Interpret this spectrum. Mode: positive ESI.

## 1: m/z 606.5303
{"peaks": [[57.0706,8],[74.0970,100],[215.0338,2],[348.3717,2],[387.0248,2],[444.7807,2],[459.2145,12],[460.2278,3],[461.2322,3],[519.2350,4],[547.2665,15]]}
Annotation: Low-mass fragments fit 74.0970 C4H12N+. Candidate ion formulas, none certain: C34H72NO7+ (32% of fragment height). Retention 11.4 min.

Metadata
Sample origin: Palmaria palmata
Acquired on: Q Exactive HF
Preparation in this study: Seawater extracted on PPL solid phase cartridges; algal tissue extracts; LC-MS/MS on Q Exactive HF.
Setting: kelp forest site 2
Material: algal tissue extract
Study: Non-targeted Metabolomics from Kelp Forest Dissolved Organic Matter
